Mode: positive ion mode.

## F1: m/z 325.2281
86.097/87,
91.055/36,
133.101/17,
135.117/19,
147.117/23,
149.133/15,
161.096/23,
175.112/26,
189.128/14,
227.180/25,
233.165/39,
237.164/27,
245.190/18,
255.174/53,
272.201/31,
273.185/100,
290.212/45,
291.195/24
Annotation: Composition C21H29N2O+; not identified further. (p = 1.00). RT 8.7 min.
Peak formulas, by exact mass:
- 272.201 C18H26NO+ (C3H3N lost)
- 255.174 C18H23O+ (C3H6N2 lost)
- 245.190 C17H25O+ (C4H4N2 lost)
- 237.164 C18H21+ (C3H8N2O lost)
- 233.165 C14H21N2O+ (C7H8 lost)
- 227.180 C17H23+ (C4H6N2O lost)
- 189.128 C13H17O+
- 175.112 C12H15O+
- 161.096 C11H13O+
- 149.133 C11H17+
- 147.117 C11H15+
- 135.117 C10H15+
- 133.101 C10H13+
- 91.055 C7H7+
- 86.097 C5H12N+

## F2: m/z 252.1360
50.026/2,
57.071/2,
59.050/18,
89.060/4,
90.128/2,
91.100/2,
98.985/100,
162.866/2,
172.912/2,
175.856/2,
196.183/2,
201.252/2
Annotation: Formula candidates: C10H23NO4P+ (40% of fragment height). RT 9.0 min.

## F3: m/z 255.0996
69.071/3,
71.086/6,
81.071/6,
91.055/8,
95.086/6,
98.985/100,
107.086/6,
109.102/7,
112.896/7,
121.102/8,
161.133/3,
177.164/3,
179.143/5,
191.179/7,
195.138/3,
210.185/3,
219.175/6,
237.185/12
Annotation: Low-mass fragments fit 121.102 C9H13+, 109.102 C8H13+, 107.086 C8H11+, 95.086 C7H11+, 91.055 C7H7+, 81.071 C6H9+, 71.086 C5H11+. Formula candidates: C9H20O6P+ (62% of fragment height). RT 9.3 min.

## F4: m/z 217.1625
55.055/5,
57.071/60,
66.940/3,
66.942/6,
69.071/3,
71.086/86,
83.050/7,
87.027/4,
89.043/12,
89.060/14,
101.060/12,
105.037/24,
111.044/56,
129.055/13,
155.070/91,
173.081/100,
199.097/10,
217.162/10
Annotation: Low-mass fragments fit 71.086 C5H11+. RT 9.2 min.

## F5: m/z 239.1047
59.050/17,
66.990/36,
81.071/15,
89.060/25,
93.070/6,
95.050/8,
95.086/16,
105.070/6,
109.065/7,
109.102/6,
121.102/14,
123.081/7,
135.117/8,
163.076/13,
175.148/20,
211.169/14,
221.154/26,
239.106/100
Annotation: Best ion formula, uncertain: C11H20KO3+. Another ion of the same compound would help confirm this. (p = 0.56). RT 8.8 min.
Peak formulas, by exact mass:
- 239.106 C11H20KO3+ precursor
- 135.117 C10H15+
- 123.081 C8H11O+
- 121.102 C9H13+
- 109.102 C8H13+
- 109.065 C7H9O+
- 105.070 C8H9+
- 95.086 C7H11+
- 95.050 C6H7O+
- 93.070 C7H9+
- 81.071 C6H9+
- 59.050 C3H7O+

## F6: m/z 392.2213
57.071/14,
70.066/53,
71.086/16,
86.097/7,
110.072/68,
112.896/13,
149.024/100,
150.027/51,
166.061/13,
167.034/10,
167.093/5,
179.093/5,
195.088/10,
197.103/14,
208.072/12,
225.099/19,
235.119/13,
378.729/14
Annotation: Low-mass fragments fit 166.061 C7H8N3O2+, 110.072 C5H8N3+, 86.097 C5H12N+, 71.086 C5H11+, 70.066 C4H8N+. RT 7.0 min.

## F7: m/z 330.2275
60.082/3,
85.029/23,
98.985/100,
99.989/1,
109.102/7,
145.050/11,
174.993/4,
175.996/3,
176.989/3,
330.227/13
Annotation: Low-mass fragments fit 109.102 C8H13+, 85.029 C4H5O2+. RT 7.4 min.

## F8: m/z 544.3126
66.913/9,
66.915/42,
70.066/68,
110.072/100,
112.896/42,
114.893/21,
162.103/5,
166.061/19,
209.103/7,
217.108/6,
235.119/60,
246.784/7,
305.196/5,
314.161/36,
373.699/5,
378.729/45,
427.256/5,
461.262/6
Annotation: Low-mass fragments fit 162.103 C9H12N3+, 110.072 C5H8N3+, 70.066 C4H8N+. RT 7.0 min.

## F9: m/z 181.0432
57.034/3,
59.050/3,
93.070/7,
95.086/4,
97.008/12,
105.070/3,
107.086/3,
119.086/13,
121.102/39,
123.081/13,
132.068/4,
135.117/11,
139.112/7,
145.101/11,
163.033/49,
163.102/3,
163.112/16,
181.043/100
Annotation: Precursor loses H2O to 163.033. Low-mass fragments fit 105.070 C8H9+, 93.070 C7H9+. RT 7.0 min.

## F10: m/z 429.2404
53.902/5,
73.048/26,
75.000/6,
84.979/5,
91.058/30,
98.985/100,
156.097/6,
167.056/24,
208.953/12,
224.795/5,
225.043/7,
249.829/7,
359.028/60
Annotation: Reads as siloxane background ion. (p = 0.95). RT 8.7 min.

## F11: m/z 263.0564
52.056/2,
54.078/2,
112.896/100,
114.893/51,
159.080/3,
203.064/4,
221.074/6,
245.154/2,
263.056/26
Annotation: Reads as inorganic or metal-containing ion. (p = 0.80). RT 9.1 min.

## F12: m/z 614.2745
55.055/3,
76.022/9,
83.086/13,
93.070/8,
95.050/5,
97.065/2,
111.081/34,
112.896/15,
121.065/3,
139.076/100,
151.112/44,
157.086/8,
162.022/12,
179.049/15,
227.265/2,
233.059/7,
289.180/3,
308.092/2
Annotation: Low-mass fragments fit 157.086 C8H13O3+, 151.112 C10H15O+, 111.081 C7H11O+, 95.050 C6H7O+, 93.070 C7H9+, 83.086 C6H11+. RT 8.8 min.

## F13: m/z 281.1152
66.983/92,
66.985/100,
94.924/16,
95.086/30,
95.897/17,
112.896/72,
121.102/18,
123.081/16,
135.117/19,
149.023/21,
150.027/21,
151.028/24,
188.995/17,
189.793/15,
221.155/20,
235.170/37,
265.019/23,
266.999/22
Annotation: Low-mass fragments fit 149.023 C8H5O3+, 135.117 C10H15+, 123.081 C8H11O+, 121.102 C9H13+, 95.086 C7H11+. RT 9.0 min.

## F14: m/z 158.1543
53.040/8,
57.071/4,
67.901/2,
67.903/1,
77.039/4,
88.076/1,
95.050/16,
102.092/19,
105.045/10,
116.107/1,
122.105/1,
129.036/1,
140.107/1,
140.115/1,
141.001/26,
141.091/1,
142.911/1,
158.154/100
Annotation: C9H20NO+; most likely C9H19NO as [M+H]+. No structure assigned. RT 7.9 min.

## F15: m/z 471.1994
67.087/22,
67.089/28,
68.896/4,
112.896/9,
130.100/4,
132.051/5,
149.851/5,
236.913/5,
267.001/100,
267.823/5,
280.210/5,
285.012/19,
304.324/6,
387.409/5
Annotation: Composition C21H36KO9+; not identified further. Another ion of the same compound would help confirm this. Some main peaks are unassigned, so the spectrum may be mixed. RT 9.3 min.

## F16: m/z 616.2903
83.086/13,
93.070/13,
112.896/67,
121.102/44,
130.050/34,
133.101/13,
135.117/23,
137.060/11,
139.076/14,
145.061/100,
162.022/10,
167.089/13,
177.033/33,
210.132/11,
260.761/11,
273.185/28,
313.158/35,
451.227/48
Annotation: Low-mass fragments fit 145.061 C5H9N2O3+, 135.117 C10H15+, 133.101 C10H13+, 130.050 C5H8NO3+, 121.102 C9H13+, 93.070 C7H9+, 83.086 C6H11+. RT 8.8 min.

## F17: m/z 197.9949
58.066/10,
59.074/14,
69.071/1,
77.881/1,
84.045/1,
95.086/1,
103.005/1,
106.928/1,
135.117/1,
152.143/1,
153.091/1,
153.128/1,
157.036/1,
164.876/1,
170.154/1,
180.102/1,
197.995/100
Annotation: No confident match or formula. RT 8.5 min.

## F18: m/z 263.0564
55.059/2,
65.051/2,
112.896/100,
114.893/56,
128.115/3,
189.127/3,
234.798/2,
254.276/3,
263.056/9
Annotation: Reads as inorganic or metal-containing ion. (p = 0.65). RT 8.5 min.

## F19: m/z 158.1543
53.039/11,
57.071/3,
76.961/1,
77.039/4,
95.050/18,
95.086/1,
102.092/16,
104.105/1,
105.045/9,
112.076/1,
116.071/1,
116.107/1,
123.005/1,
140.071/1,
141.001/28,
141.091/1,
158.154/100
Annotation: C9H20NO+; most likely C9H19NO as [M+H]+. No structure assigned. RT 8.5 min.

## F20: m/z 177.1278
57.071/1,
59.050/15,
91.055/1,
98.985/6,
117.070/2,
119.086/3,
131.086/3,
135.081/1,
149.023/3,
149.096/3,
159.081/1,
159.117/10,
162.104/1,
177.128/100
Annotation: C12H17O+; most likely C12H16O as [M+H]+. No structure assigned. (p = 0.82). RT 7.7 min.
Peak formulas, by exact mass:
- 177.128 C12H17O+ precursor
- 159.117 C12H15+ (H2O lost)
- 149.096 C10H13O+ (C2H4 lost)
- 131.086 C10H11+ (C2H6O lost)
- 119.086 C9H11+ (C3H6O lost)
- 117.070 C9H9+ (C3H8O lost)
- 91.055 C7H7+ (C5H10O lost)
- 59.050 C3H7O+

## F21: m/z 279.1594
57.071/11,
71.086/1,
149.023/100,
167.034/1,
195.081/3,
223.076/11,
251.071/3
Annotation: Tentatively MEHP, CCCCC(CC)COC(=O)c1ccccc1C(=O)O or a related isomer (C16H22O4, [M+H]+). Likely class: Benzene and substituted derivatives. (p = 0.64). RT 9.2 min.
Candidates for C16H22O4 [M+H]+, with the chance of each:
- 0.32 MEHP, CCCCC(CC)COC(=O)c1ccccc1C(=O)O
- 0.04 Octyl hydrogen phthalate, CCCCCCCCOC(=O)c1ccccc1C(=O)O
- 0.64 something else
Peak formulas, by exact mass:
- 149.023 C8H5O3+
- 57.071 C4H9+

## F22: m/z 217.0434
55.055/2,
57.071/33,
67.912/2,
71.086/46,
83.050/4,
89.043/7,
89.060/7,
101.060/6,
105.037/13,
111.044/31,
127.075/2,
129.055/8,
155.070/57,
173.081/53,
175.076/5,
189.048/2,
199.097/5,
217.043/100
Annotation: No confident match or formula. RT 8.5 min.

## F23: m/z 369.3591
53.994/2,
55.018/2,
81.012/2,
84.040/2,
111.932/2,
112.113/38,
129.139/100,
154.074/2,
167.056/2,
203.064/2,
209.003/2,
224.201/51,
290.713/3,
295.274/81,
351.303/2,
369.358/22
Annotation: Low-mass fragments fit 129.139 C7H17N2+, 112.113 C7H14N+. RT 8.8 min.

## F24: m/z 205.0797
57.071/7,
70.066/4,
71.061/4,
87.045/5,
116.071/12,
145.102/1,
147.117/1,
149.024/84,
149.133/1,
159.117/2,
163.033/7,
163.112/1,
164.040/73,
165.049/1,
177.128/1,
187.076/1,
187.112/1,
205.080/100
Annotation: Best ion formula, uncertain: C11H13N2S+. The call may need more than this one scan. RT 7.8 min.

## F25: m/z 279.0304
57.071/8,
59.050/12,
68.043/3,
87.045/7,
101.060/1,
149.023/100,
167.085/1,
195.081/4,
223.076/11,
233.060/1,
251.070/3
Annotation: Low-mass fragments fit 149.023 C8H5O3+, 87.045 C4H7O2+. RT 7.3 min.

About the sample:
Study organism: Bathymodiolus antarcticus|1684310
MS platform: Q Exactive
Study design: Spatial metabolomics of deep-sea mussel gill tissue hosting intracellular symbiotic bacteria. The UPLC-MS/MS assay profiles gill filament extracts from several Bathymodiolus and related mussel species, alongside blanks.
Preparation in this study: Gill filament tissue extracts analysed by UPLC-MS/MS on a Q Exactive.
Run details: material: gill filament
Data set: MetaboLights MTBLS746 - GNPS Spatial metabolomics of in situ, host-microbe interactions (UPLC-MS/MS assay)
